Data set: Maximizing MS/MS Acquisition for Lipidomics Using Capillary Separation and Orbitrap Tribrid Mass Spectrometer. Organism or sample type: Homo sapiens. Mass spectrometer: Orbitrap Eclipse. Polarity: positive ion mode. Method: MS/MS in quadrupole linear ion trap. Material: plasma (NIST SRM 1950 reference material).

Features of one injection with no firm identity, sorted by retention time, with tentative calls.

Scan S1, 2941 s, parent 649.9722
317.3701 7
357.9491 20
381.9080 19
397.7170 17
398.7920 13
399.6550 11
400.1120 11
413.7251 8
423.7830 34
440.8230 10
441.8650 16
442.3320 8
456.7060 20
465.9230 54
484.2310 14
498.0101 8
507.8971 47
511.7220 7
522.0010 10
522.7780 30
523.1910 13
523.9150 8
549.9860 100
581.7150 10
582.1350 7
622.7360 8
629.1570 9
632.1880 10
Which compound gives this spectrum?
Reads as inorganic or metal-containing ion. (p = 0.65)

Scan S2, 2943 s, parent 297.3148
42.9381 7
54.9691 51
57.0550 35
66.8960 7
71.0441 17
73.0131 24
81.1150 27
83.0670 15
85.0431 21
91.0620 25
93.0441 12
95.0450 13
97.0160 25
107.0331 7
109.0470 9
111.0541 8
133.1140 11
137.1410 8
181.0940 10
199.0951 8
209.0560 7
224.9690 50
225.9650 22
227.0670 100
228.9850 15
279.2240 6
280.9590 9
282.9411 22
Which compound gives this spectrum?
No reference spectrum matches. No formula scored well.

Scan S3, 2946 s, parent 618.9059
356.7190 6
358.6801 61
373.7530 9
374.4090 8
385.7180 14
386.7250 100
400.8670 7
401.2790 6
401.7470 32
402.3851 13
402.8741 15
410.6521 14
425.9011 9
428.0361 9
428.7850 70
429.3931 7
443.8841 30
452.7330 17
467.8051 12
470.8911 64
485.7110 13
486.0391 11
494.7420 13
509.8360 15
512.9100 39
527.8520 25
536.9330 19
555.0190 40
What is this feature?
Reads as inorganic or metal-containing ion. (p = 0.65)

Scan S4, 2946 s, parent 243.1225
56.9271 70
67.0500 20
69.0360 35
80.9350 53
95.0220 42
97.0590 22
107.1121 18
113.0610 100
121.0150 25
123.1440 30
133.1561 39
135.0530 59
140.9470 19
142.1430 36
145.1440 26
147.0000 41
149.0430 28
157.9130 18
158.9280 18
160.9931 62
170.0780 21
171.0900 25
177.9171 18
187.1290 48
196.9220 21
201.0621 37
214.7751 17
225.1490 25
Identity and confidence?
Tentative composition C12H19O5+. Another ion of the same compound would help confirm this.

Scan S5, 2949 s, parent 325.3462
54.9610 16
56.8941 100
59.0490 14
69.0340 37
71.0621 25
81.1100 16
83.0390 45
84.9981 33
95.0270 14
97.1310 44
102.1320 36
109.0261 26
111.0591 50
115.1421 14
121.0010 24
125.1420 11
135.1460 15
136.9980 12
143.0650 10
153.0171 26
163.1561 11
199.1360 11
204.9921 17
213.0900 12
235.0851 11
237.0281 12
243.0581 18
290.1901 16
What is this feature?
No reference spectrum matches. No formula scored well.

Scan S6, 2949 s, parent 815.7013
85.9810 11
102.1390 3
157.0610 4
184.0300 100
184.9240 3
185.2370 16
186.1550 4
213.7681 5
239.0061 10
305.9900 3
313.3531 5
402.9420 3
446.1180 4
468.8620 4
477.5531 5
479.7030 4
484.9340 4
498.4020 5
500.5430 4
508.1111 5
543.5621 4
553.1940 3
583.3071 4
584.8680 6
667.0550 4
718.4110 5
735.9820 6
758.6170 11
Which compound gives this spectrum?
Tentatively the lipid SM 42:1;O2 (C47H95N2O6P, [M+H]+). (p = 0.54)

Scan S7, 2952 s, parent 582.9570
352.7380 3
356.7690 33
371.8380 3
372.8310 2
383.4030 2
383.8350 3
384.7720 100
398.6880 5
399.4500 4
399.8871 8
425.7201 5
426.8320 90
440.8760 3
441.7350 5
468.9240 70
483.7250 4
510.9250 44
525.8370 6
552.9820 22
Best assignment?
Reads as inorganic or metal-containing ion. (p = 0.65)

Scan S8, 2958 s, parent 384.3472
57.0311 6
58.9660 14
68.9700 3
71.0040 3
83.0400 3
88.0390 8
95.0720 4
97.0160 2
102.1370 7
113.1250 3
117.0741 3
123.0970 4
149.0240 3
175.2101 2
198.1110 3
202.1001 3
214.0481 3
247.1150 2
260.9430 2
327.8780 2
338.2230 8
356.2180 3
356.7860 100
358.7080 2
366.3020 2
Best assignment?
Tentative composition C23H46NO3+. Some main peaks are unassigned, so the spectrum may be mixed.

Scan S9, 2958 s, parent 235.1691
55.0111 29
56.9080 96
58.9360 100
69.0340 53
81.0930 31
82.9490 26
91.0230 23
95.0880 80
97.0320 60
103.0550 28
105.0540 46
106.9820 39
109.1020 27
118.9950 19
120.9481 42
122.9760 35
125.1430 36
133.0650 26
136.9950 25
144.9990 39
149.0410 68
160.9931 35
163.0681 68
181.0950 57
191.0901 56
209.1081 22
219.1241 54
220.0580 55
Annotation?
Tentative composition C15H23O2+. Some main peaks are unassigned, so the spectrum may be mixed.

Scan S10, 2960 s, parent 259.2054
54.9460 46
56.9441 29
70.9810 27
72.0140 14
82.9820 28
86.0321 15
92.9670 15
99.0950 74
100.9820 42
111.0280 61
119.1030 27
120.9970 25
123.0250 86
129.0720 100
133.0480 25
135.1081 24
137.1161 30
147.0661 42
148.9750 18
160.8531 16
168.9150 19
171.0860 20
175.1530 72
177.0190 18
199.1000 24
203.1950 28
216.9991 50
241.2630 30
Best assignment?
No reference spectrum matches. No formula scored well.

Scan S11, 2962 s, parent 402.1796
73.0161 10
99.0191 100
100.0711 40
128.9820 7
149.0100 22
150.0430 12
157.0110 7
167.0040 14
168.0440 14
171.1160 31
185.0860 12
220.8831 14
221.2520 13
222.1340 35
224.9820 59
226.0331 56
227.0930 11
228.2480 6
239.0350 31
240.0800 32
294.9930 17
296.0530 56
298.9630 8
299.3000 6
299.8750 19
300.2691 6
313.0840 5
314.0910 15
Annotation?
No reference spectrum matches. No formula scored well.

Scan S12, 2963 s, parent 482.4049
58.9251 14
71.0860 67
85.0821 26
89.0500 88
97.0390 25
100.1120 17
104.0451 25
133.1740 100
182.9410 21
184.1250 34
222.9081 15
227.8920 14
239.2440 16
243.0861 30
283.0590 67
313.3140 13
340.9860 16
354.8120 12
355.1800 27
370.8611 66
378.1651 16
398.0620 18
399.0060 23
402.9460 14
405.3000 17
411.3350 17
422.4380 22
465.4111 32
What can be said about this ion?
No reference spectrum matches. No formula scored well.

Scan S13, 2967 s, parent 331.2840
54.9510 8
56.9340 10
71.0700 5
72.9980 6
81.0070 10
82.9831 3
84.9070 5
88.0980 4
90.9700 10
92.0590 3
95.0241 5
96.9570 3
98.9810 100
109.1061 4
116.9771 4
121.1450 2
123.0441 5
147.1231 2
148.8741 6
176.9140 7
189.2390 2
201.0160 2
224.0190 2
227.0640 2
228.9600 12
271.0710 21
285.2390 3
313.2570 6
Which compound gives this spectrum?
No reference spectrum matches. No formula scored well.

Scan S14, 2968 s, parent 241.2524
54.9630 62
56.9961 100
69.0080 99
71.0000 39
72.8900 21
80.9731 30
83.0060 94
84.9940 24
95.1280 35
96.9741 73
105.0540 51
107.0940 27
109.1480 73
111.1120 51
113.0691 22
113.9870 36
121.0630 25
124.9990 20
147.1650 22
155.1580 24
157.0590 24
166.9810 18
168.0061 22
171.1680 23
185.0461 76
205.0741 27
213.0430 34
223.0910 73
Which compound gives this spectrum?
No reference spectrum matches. No formula scored well.

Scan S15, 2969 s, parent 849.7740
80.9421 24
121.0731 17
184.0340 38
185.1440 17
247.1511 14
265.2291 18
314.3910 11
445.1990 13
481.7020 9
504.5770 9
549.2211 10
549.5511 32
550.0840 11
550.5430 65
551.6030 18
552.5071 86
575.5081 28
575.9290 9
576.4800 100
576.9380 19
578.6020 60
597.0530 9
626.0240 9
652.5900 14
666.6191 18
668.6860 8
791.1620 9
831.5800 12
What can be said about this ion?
Tentative composition C53H102NO6+. The selected precursor is its M+1 isotope peak.

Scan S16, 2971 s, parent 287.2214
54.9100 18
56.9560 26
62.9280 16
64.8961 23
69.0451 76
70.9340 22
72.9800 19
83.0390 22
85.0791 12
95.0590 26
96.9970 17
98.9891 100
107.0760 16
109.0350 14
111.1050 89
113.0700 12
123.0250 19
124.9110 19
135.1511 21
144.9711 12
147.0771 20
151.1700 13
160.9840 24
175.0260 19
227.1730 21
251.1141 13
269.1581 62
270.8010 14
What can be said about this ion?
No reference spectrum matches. No formula scored well.

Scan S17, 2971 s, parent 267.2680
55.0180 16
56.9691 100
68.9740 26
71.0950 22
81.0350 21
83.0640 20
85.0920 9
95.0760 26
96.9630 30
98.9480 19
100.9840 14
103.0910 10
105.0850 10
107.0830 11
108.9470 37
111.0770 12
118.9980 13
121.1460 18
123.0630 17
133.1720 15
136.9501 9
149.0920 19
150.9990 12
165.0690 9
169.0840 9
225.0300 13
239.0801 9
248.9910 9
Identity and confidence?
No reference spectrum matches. No formula scored well.

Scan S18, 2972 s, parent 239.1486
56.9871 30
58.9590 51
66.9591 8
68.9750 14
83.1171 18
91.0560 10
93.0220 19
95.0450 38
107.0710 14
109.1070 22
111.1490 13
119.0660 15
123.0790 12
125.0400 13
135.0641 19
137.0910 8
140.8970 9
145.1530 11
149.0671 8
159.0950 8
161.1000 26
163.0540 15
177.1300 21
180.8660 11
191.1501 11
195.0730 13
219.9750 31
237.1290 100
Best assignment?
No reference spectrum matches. No formula scored well. Neutral losses: C6H6 to 161.1000.

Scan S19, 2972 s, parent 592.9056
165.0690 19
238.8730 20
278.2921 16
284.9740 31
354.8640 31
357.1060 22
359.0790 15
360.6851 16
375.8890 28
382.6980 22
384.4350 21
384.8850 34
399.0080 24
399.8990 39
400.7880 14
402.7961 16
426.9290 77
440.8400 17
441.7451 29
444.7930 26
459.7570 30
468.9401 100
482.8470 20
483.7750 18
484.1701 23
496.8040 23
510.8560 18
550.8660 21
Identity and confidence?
Reads as inorganic or metal-containing ion. (p = 0.65)
